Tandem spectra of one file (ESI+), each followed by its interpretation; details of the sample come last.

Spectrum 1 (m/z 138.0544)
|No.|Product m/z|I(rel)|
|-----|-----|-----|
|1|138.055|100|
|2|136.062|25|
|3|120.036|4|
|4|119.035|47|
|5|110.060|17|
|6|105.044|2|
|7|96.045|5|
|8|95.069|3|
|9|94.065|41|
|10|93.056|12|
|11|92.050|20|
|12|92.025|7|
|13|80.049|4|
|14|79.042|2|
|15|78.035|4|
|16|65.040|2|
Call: The ion is C7H8NO2+. Likely class: Pyridines and derivatives. It comes off at 17 s.
Peaks: 78.035 C5H4N+ (loss of C2H4O2); 80.049 C5H6N+ (loss of C2H2O2); 92.025 C6H4O+•; 92.050 C6H6N+ (loss of CH2O2); 93.056 C6H7N+•; 94.065 C6H8N+ (loss of CO2); 110.060 C6H8NO+ (loss of CO); 138.055 C7H8NO2+ precursor

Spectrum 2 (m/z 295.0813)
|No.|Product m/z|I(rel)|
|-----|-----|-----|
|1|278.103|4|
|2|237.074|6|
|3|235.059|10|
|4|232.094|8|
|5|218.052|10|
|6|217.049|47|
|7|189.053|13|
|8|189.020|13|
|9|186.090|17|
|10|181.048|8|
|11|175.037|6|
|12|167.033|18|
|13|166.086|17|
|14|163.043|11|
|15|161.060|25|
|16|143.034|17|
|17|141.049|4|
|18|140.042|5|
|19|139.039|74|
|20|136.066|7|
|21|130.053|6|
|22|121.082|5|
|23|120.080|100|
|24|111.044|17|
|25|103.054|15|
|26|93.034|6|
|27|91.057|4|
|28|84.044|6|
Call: Fragments with one fitting formula: 139.039 C7H7O3+, 120.080 C8H10N+, 111.044 C6H7O2+, 103.054 C8H7+, 93.034 C6H5O+, 84.044 C4H6NO+. It comes off at 87 s.

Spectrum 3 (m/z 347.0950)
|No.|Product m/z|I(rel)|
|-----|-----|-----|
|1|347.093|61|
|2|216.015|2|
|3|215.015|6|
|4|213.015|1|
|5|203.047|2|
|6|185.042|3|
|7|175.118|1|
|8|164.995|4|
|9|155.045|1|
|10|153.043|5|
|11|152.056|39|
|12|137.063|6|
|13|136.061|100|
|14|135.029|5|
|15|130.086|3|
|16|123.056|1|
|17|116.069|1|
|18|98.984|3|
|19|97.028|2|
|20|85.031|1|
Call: Best ion formula, uncertain: C12H20NaO10+. A better scan would help confirm this. Much of the strong signal is not assigned to this ion. It comes off at 20 s.

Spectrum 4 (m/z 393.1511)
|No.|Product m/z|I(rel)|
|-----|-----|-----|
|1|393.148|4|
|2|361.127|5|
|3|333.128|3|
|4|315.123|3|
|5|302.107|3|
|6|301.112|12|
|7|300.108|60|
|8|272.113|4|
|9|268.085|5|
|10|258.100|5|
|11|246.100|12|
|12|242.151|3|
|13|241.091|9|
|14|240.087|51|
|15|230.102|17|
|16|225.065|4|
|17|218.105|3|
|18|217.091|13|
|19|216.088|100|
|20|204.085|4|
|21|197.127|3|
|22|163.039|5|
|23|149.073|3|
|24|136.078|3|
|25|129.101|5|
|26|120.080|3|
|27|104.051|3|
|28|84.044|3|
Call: [M+H]+ of C16H20N6O6; best candidate, uncertain: COC(=O)NC(C(=O)OC)C(O)Cc1c(C)nc2n(C)c3nc[nH]c3c(=O)n12. Likely class: Carboxylic acids and derivatives. It comes off at 196 s.
Candidates for C16H20N6O6 [M+H]+, with the chance of each: COC(=O)NC(C(=O)OC)C(O)Cc1c(C)nc2n(C)c3nc[nH]c3c(=O)n12 0.65; COC(=O)NC(CC(O)c1c(C)nc2n(C)c3nc[nH]c3c(=O)n12)C(=O)OC (in silico) 0.03; other 0.32
Peaks: 163.039 C9H7O3+; 216.088 C10H10N5O+; 246.100 C13H14N2O3+•; 300.108 C14H14N5O3+ (loss of C2H7NO3); 393.148 C16H21N6O6+ precursor

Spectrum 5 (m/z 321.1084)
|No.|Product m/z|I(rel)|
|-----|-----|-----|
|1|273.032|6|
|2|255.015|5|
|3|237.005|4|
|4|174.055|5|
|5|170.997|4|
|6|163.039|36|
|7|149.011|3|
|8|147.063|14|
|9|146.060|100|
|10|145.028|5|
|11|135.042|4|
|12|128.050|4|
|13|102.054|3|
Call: Best ion formula, uncertain: C15H17N2O6+. It comes off at 204 s.
Peaks: 128.050 C9H6N+; 145.028 C9H5O2+; 146.060 C9H8NO+; 163.039 C9H7O3+; 174.055 C10H8NO2+

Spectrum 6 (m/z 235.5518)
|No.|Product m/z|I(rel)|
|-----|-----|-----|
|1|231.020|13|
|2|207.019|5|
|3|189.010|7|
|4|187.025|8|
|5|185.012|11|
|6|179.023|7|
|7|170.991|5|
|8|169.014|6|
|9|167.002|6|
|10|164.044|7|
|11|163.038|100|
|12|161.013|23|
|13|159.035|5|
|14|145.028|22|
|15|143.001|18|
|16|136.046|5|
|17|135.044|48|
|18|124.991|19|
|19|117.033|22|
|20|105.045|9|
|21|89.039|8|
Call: No confident match or formula. It comes off at 127 s.

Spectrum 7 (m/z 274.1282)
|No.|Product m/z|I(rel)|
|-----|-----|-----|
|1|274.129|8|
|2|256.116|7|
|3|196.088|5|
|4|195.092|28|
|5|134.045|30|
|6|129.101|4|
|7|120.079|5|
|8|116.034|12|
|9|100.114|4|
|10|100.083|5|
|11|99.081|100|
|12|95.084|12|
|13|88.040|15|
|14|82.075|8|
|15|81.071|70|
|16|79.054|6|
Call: Fragments with one fitting formula: 116.034 C4H6NO3+, 99.081 C6H11O+, 88.040 C3H6NO2+, 79.054 C6H7+. It comes off at 191 s.

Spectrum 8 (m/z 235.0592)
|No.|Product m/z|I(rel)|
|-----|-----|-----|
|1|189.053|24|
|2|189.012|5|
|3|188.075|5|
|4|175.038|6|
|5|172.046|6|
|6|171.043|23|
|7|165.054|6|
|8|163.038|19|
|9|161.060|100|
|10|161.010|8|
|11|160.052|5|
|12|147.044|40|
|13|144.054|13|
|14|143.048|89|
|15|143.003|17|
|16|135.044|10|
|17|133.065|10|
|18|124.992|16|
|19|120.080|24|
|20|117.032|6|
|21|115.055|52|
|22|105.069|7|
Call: Mass differences fit CH2O2 to 189.053, CH2O2 + H2O to 171.043, C2H2O3 to 161.060. Fragments with one fitting formula: 144.054 C8H6N3+, 115.055 C9H7+, 105.069 C8H9+. It comes off at 37 s.

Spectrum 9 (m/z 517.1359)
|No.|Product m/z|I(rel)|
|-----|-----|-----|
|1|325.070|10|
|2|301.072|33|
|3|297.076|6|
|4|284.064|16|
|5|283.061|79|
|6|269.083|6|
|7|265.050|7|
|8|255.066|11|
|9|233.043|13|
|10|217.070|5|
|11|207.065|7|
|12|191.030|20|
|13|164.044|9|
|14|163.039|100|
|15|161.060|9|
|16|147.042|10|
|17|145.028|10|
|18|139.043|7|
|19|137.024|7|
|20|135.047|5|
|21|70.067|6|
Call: [M+H]+ of C25H24O12; a weak lead is Isochlorogenic acid A, O=C(C=Cc1ccc(O)c(O)c1)OC1CC(O)(C(=O)O)CC(OC(=O)C=Cc2ccc(O)c(O)c2)C1O or something close to it. It comes off at 178 s.
Candidates for C25H24O12 [M+H]+, with the chance of each: Isochlorogenic acid A, O=C(C=Cc1ccc(O)c(O)c1)OC1CC(O)(C(=O)O)CC(OC(=O)C=Cc2ccc(O)c(O)c2)C1O 0.12; O=C(O)C1(O)CC(O)C(O)(C(=O)C=Cc2ccc(O)c(O)c2)C(O)(C(=O)C=Cc2ccc(O)c(O)c2)C1 0.12; Cynarin, O=C(C=Cc1ccc(O)c(O)c1)OC1CC(OC(=O)C=Cc2ccc(O)c(O)c2)(C(=O)O)CC(O)C1O 0.07; 3,4-di-O-caffeoylquinic acid, O=C(C=Cc1ccc(O)c(O)c1)OC1CC(O)(C(=O)O)CC(O)C1OC(=O)C=Cc1ccc(O)c(O)c1 0.07; O=C(C=Cc1ccc(O)c(O)c1)C1C(O)C(O)(C(=O)C=Cc2ccc(O)c(O)c2)C(O)CC1(O)C(=O)O 0.06; other 0.56
Peaks: 137.024 C7H5O3+; 145.028 C9H5O2+; 161.060 C10H9O2+; 163.039 C9H7O3+; 207.065 C11H11O4+; 217.070 C9H13O6+; 233.043 C12H9O5+; 265.050 C16H9O4+; 283.061 C16H11O5+; 297.076 C17H13O5+; 301.072 C16H13O6+; 325.070 C18H13O6+

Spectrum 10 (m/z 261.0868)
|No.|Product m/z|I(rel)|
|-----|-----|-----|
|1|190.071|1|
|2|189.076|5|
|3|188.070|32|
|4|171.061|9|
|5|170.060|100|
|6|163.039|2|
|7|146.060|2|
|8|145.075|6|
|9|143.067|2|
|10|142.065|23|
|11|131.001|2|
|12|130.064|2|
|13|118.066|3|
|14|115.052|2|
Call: [M+H]+ of C13H12N2O4; best candidate, uncertain: O=C(O)C1Cc2c([nH]c3ccccc23)C(C(=O)O)N1. It comes off at 88 s.
Candidates for C13H12N2O4 [M+H]+, with the chance of each: O=C(O)C1Cc2c([nH]c3ccccc23)C(C(=O)O)N1 0.59; other 0.41
Peaks: 142.065 C10H8N+; 145.075 C9H9N2+; 170.060 C11H8NO+ (loss of C2H5NO3); 188.070 C11H10NO2+ (loss of C2H3NO2)

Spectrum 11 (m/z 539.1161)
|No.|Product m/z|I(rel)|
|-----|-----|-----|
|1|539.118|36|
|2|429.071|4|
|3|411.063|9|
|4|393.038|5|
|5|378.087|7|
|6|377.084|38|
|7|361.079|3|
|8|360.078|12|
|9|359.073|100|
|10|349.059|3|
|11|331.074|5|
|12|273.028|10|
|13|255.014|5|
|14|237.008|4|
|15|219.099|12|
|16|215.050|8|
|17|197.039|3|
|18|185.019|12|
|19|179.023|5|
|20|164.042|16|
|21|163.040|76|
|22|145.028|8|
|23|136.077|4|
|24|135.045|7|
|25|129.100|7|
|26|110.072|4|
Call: [M+Na]+ of C25H24O12; a weak lead is Isochlorogenic acid A, O=C(C=Cc1ccc(O)c(O)c1)OC1CC(O)(C(=O)O)CC(OC(=O)C=Cc2ccc(O)c(O)c2)C1O or something close to it. This ion alone may not settle the call. It comes off at 201 s.
Peaks: 145.028 C9H5O2+; 163.040 C9H7O3+; 219.099 C11H16NaO3+; 255.014 C10H7O8+; 359.073 C16H16NaO8+; 539.118 C25H24NaO12+ precursor

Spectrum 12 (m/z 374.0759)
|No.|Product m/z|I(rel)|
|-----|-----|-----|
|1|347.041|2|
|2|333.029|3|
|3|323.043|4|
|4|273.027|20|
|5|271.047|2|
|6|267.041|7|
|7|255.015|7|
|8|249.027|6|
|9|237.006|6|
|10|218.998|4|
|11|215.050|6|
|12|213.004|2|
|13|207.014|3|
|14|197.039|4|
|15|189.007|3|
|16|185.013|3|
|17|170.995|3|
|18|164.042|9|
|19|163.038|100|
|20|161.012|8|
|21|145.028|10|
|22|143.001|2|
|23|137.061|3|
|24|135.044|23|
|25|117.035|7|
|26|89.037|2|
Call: Tentative formulas, best first: C15H15F3N3O3S+ 0.65. The first would be C15H14F3N3O3S as [M+H]+. Assuming C15H15F3N3O3S+: assigned ions: 249.027 C12H4F3N2O+, 135.044 C8H7O2+. It comes off at 150 s.

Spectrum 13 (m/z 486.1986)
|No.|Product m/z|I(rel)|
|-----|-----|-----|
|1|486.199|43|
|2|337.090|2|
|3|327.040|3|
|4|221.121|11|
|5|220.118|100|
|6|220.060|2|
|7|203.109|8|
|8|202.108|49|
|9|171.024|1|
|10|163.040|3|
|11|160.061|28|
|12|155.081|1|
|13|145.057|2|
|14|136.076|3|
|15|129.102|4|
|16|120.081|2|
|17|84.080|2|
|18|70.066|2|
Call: Likely formula C23H27N5O7 ([M+H]+, ion C23H28N5O7+). A better scan would help confirm this. It comes off at 204 s.
Candidates for C23H27N5O7 [M+H]+, with the chance of each: CC(=CCNc1ncnc2nc[nH]c12)COC1OC(COC(=O)c2ccccc2)C(O)C(O)C1O (in silico) 0.12; CC(=CCNc1ncnc2nc[nH]c12)COC1OC(CO)C(O)C(O)C1OC(=O)c1ccccc1 (in silico) 0.03; other 0.85
Peaks: 129.102 C6H13N2O+; 160.061 C7H6N5+; 486.199 C23H28N5O7+ precursor

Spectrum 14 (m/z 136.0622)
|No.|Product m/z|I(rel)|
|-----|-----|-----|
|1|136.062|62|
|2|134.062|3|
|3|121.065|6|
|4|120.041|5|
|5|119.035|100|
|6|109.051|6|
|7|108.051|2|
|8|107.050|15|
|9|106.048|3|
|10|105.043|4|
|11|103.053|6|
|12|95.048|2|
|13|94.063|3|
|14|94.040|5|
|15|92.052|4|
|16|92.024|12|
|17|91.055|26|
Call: The ion is C5H6N5+. Likely class: Imidazopyrimidines. A better scan would help confirm this. It comes off at 21 s.
Peaks: 92.024 C4H2N3+ (loss of CH4N2); 94.040 C4H4N3+ (loss of CH2N2); 109.051 C4H5N4+ (loss of HCN); 119.035 C5H3N4+ (loss of NH3); 136.062 C5H6N5+ precursor

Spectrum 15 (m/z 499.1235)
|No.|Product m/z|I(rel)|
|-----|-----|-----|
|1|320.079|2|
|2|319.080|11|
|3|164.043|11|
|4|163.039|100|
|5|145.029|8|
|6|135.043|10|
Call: [M+H-H2O]+ of C25H24O12; best candidate, uncertain: Isochlorogenic acid A, O=C(C=Cc1ccc(O)c(O)c1)OC1CC(O)(C(=O)O)CC(OC(=O)C=Cc2ccc(O)c(O)c2)C1O. Likely class: Organooxygen compounds. It comes off at 199 s.
Candidates, with the chance of each: Isochlorogenic acid A, O=C(C=Cc1ccc(O)c(O)c1)OC1CC(O)(C(=O)O)CC(OC(=O)C=Cc2ccc(O)c(O)c2)C1O as [M+H-H2O]+ 0.65; 3,4-di-O-caffeoylquinic acid, O=C(C=Cc1ccc(O)c(O)c1)OC1CC(O)(C(=O)O)CC(O)C1OC(=O)C=Cc1ccc(O)c(O)c1 as [M+H-H2O]+ 0.06; Cynarin, O=C(C=Cc1ccc(O)c(O)c1)OC1CC(OC(=O)C=Cc2ccc(O)c(O)c2)(C(=O)O)CC(O)C1O as [M+H-H2O]+ 0.06; 3,4-Dicaffeoyl-1,5-quinolactone, O=C(C=Cc1ccc(O)c(O)c1)OC1CC2(O)CC(OC2=O)C1OC(=O)C=Cc1ccc(O)c(O)c1 as [M+H]+ 0.05; other 0.18
Peaks: 145.029 C9H5O2+; 163.039 C9H7O3+; 319.080 C16H15O7+

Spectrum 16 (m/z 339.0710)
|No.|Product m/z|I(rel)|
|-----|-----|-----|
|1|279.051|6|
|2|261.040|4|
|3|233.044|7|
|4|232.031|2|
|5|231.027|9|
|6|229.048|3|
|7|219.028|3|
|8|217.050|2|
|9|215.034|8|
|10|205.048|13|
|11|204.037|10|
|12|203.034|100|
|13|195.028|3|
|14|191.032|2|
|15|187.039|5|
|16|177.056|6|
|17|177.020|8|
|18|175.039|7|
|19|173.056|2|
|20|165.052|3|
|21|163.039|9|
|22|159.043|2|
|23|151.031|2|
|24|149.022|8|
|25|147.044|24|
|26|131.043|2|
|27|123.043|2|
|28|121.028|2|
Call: Likely formula C15H14O9 ([M+H]+, ion C15H15O9+). It comes off at 91 s.
Peaks: 147.044 C9H7O2+; 149.022 C8H5O3+; 163.039 C9H7O3+; 175.039 C10H7O3+; 187.039 C11H7O3+; 203.034 C11H7O4+; 215.034 C12H7O4+; 231.027 C12H7O5+; 233.044 C12H9O5+; 279.051 C13H11O7+ (loss of C2H4O2)

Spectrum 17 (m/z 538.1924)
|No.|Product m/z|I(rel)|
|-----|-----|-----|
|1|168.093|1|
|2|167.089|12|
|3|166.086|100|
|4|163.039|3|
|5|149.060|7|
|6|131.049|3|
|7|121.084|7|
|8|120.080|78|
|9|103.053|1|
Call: Best ion formula, uncertain: C25H32NO12+. It comes off at 29 s.
Peaks: 120.080 C8H10N+; 149.060 C9H9O2+; 166.086 C9H12NO2+

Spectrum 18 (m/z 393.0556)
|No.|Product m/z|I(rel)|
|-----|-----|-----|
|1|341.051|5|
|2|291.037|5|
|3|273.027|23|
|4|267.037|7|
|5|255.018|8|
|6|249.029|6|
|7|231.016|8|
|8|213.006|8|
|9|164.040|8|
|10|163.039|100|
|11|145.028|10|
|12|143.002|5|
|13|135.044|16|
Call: Best ion formula, uncertain: C16H18KO9+. This ion alone may not settle the call. It comes off at 134 s.
Peaks: 135.044 C8H7O2+; 145.028 C9H5O2+; 163.039 C9H7O3+

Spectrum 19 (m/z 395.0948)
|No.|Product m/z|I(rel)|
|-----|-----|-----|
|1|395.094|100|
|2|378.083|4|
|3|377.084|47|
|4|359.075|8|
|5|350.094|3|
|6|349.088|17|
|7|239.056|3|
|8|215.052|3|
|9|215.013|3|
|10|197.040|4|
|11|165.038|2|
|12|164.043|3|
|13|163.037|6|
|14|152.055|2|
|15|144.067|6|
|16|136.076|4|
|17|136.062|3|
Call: Best ion formula, uncertain: C16H20NaO10+. This ion alone may not settle the call. It comes off at 25 s.
Peaks: 215.052 C7H12NaO6+; 349.088 C15H18NaO8+ (loss of CH2O2); 377.084 C16H18NaO9+ (loss of H2O); 395.094 C16H20NaO10+ precursor

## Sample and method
Source given for the study: food metagenome
Acquired on: maXis
Preparation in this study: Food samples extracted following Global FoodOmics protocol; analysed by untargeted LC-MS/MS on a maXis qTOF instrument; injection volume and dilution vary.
Material: artichoke
Method: dilution 1x
Project: GFOP - subsets - Qemistree
Accession: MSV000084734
